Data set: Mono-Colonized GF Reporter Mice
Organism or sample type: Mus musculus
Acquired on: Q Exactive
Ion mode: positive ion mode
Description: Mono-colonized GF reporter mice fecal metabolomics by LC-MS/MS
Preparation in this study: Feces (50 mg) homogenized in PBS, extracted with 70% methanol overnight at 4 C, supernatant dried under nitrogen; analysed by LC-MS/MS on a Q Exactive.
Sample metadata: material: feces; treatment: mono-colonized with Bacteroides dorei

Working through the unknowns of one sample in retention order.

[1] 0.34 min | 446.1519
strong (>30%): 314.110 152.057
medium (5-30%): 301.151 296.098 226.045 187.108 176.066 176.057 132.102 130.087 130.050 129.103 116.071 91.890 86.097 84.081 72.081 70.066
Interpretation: Ranked ion formulas (unconfirmed): C16H24N5O10+ (score 0.29, explains 84%). Precursor loses C5H8O4 to 314.110. Small ions: 132.102 C6H14NO2+, 130.087 C6H12NO2+, 130.050 C5H8NO3+, 129.103 C6H13N2O+, 116.071 C5H10NO2+, 86.097 C5H12N+, 84.081 C5H10N+, 72.081 C4H10N+, 70.066 C4H8N+. Possible markers: 84.081 (lysine or pipecolate immonium), 70.066 (proline immonium).

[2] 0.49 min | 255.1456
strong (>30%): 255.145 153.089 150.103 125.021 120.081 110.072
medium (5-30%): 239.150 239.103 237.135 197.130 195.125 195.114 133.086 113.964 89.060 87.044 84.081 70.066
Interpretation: Likely formula C11H18N4O3 ([M+H]+, ion C11H19N4O3+). This scan alone may not settle the call. (p = 0.76).
Assigned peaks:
- 70.066 C4H8N+ (C7H11N3O3 lost)
- 84.081 C5H10N+ (C6H9N3O3 lost)
- 87.044 C4H7O2+ (C7H12N4O lost)
- 110.072 C5H8N3+ (C6H11NO3 lost)
- 120.081 C8H10N+ (C3H9N3O3 lost)
- 125.021 C4H3N3O2+•
- 150.103 C8H12N3+ (C3H7NO3 lost)
- 195.114 C10H15N2O2+ (CH4N2O lost)
- 195.125 C9H15N4O+ (C2H4O2 lost)
- 197.130 C10H17N2O2+ (CH2N2O lost)
- 237.135 C11H17N4O2+ (H2O lost)
- 255.145 precursor

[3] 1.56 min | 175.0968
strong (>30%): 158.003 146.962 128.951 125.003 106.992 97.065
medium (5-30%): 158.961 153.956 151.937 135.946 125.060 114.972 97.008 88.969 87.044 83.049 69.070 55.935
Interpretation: Tentative composition C8H15O4+. This scan alone may not settle the call. Some main peaks are unassigned, so the spectrum may be mixed.

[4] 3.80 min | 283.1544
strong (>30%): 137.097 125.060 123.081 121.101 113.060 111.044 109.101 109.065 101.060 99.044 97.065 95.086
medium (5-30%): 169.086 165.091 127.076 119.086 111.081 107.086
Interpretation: Likely formula C15H22O5 ([M+H]+, ion C15H23O5+). (p = 0.72).
Candidates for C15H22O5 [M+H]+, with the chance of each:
- artemisinin, CC1CCC2C(C)C(=O)OC3OC4(C)CCC1C32OO4, p=0.14
- CC1CCC23OOC(C)(O2)C2OC3(C1)C(C)C(=O)C2C, p=0.06
- CC12CC3OC4CCC(=O)OC4CC3OC1CCCO2, p=0.03
- none of these, p=0.77
Assigned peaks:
- 95.086 C7H11+ (C8H12O5 lost)
- 97.065 C6H9O+ (C9H14O4 lost)
- 99.044 C5H7O2+ (C10H16O3 lost)
- 101.060 C5H9O2+ (C10H14O3 lost)
- 107.086 C8H11+ (C7H12O5 lost)
- 109.065 C7H9O+ (C8H14O4 lost)
- 109.101 C8H13+ (C7H10O5 lost)
- 111.044 C6H7O2+ (C9H16O3 lost)
- 111.081 C7H11O+ (C8H12O4 lost)
- 113.060 C6H9O2+ (C9H14O3 lost)
- 119.086 C9H11+ (C6H12O5 lost)
- 125.060 C7H9O2+ (C8H14O3 lost)
- 127.076 C7H11O2+ (C8H12O3 lost)
- 165.091 C10H13O2+ (C5H10O3 lost)
- 169.086 C9H13O3+ (C6H10O2 lost)

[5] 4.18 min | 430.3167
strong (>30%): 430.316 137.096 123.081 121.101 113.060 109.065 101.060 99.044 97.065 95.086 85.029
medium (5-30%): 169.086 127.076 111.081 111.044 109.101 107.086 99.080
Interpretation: Tentative composition C23H44NO6+. Another ion of the same compound would help confirm this. (p = 0.86).
Assigned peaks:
- 85.029 C4H5O2+
- 95.086 C7H11+
- 97.065 C6H9O+
- 99.044 C5H7O2+
- 99.080 C6H11O+
- 101.060 C5H9O2+
- 107.086 C8H11+
- 109.065 C7H9O+
- 109.101 C8H13+
- 111.044 C6H7O2+
- 111.081 C7H11O+
- 113.060 C6H9O2+
- 127.076 C7H11O2+
- 169.086 C9H13O3+
- 430.316 precursor

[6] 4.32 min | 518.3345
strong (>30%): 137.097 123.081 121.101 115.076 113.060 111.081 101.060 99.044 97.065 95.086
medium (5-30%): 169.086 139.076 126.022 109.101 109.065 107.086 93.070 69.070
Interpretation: Ranked ion formulas (unconfirmed): C26H48NO9+ (score 0.21, explains 96%). Small ions: 115.076 C6H11O2+, 113.060 C6H9O2+, 111.081 C7H11O+, 109.101 C8H13+, 109.065 C7H9O+, 107.086 C8H11+, 101.060 C5H9O2+, 99.044 C5H7O2+, 97.065 C6H9O+, 95.086 C7H11+, 93.070 C7H9+, 69.070 C5H9+.

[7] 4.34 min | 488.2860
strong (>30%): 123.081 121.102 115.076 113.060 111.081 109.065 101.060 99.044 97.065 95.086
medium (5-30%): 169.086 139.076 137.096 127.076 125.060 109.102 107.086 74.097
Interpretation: Likely formula C24H38O9 ([M+NH4]+, ion C24H42NO9+). (p = 0.80).
Assigned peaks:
- 95.086 C7H11+
- 97.065 C6H9O+
- 99.044 C5H7O2+
- 101.060 C5H9O2+
- 107.086 C8H11+
- 109.065 C7H9O+
- 109.102 C8H13+
- 111.081 C7H11O+
- 113.060 C6H9O2+
- 115.076 C6H11O2+
- 125.060 C7H9O2+
- 127.076 C7H11O2+
- 139.076 C8H11O2+
- 169.086 C9H13O3+

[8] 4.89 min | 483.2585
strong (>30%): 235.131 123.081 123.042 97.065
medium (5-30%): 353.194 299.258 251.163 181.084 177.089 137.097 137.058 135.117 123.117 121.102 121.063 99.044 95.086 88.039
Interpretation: Tentative composition C23H40NaO9+. (p = 0.61).
Assigned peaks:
- 95.086 C7H11+
- 97.065 C6H9O+
- 99.044 C5H7O2+
- 121.063 C6H10NaO+
- 123.042 C5H8NaO2+
- 123.117 C9H15+
- 135.117 C10H15+
- 137.058 C6H10NaO2+
- 177.089 C9H14NaO2+
- 181.084 C8H14NaO3+
- 235.131 C12H20NaO3+
- 251.163 C13H24NaO3+
- 299.258 C18H35O3+ (C5H5NaO6 lost)
- 353.194 C17H30NaO6+ (C6H10O3 lost)
